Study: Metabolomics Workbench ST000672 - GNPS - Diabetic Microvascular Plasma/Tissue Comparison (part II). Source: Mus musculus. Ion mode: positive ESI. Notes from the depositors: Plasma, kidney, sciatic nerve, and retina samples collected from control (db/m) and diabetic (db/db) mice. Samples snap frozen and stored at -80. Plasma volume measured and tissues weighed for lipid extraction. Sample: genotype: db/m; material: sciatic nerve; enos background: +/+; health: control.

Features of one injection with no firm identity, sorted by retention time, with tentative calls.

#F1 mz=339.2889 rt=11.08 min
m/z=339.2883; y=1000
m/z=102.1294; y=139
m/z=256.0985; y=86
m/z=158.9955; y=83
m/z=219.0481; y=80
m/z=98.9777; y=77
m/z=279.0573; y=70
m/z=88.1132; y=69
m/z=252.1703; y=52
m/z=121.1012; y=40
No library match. Formula: undetermined. Low-mass fragments fit 121.1012 C9H13+.

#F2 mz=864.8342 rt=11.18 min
m/z=591.5678; y=1000; annotation=C39H75O3+
m/z=565.5531; y=823; annotation=C37H73O3+
m/z=593.5790; y=366
m/z=577.5133; y=231
m/z=847.8043; y=161
m/z=563.5370; y=160; annotation=C37H71O3+
m/z=619.5988; y=107; annotation=C41H79O3+
m/z=549.4847; y=79
m/z=605.5503; y=44
m/z=579.5294; y=42
Ion formula probably C55H110NO5+.

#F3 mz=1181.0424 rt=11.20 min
m/z=1181.0328; y=1000; annotation=C75H138NO8+ (precursor)
m/z=881.7547; y=654; annotation=C57H101O6+
m/z=599.5006; y=204
m/z=883.7696; y=137; annotation=C57H103O6+
m/z=601.5215; y=127
m/z=603.5330; y=108
m/z=907.7693; y=46; annotation=C59H103O6+
m/z=1163.9926; y=30
m/z=863.7420; y=28
m/z=909.7824; y=27
Ion formula probably C75H138NO8+. Likely class: Glycerolipids. (p = 0.65)

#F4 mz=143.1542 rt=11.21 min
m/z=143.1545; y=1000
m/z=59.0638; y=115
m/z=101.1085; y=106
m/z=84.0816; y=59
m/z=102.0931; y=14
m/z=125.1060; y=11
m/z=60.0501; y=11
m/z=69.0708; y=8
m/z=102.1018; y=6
Ion formula probably C8H19N2+. The call may need more than this one scan.

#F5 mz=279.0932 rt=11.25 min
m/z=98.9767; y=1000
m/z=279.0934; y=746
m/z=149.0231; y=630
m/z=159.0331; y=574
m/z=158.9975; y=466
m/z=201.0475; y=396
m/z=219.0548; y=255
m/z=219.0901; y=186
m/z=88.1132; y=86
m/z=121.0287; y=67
The ion is C18H16OP+. Some main peaks are unassigned, so the spectrum may be mixed.

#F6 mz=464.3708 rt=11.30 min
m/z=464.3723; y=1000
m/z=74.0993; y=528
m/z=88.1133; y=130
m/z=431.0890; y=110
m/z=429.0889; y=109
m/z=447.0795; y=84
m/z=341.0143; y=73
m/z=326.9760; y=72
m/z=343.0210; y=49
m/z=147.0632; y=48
Ion formula probably C28H50NO4+. This scan alone may not settle the call.

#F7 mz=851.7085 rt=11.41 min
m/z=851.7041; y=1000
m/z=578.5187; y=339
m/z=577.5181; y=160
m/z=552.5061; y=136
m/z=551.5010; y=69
The ion is C53H96NaO6+. This ion alone may not settle the call.

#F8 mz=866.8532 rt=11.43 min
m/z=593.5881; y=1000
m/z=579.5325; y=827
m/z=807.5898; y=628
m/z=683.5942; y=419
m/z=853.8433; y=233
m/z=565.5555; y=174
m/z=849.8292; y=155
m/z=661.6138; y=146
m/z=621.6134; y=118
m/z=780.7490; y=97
Ion formula probably C55H112NO5+.

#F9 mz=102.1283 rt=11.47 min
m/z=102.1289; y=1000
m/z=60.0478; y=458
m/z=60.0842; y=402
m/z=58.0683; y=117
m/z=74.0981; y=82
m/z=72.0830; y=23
Ion formula probably C6H16N+.

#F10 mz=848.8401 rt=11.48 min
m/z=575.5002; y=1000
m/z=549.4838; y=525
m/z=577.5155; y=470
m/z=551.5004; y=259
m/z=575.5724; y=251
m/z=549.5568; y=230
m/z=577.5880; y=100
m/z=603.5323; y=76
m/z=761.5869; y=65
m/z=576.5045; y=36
Ion formula probably C55H110NO4+. This ion alone may not settle the call.

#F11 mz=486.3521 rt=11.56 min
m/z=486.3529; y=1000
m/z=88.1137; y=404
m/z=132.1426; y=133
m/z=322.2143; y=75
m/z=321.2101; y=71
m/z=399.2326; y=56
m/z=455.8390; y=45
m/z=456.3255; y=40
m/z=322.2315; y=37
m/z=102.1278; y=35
Ion formula probably C28H49NNaO4+. This ion alone may not settle the call.

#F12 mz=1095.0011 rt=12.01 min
m/z=1094.9998; y=1000; annotation=C71H132NO6+ (precursor)
m/z=797.7361; y=207; annotation=C53H97O4+
m/z=599.5012; y=116
m/z=1077.9760; y=93; annotation=C71H129O6+
m/z=799.7505; y=35; annotation=C53H99O4+
m/z=795.7189; y=33; annotation=C53H95O4+
m/z=823.7543; y=18; annotation=C55H99O4+
m/z=571.4694; y=10
m/z=1009.8947; y=9
Ion formula probably C71H132NO6+.

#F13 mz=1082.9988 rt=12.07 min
m/z=1083.0015; y=1000; annotation=C70H132NO6+ (precursor)
m/z=785.7346; y=185; annotation=C52H97O4+
m/z=783.7190; y=168; annotation=C52H95O4+
m/z=601.5172; y=138; annotation=C39H69O4+
m/z=1065.9773; y=52; annotation=C70H129O6+
m/z=811.7508; y=52; annotation=C54H99O4+
m/z=573.4868; y=40
m/z=1047.9661; y=8; annotation=C70H127O5+
m/z=797.7352; y=8; annotation=C53H97O4+
Ion formula probably C70H132NO6+. (p = 0.58)

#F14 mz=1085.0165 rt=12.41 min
m/z=1085.0177; y=1000; annotation=C70H134NO6+ (precursor)
m/z=785.7358; y=161; annotation=C52H97O4+
m/z=575.5024; y=133
m/z=813.7664; y=94; annotation=C54H101O4+
m/z=811.7524; y=92; annotation=C54H99O4+
m/z=787.7514; y=90; annotation=C52H99O4+
m/z=603.5319; y=41; annotation=C39H71O4+
m/z=1067.9894; y=29; annotation=C70H131O6+
m/z=799.7496; y=9; annotation=C53H99O4+
m/z=589.5153; y=7
Ion formula probably C70H134NO6+.

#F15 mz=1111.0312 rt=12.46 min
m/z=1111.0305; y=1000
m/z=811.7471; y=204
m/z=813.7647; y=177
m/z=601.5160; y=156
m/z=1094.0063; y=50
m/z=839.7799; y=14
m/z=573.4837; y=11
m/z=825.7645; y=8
The ion is C72H136NO6+.
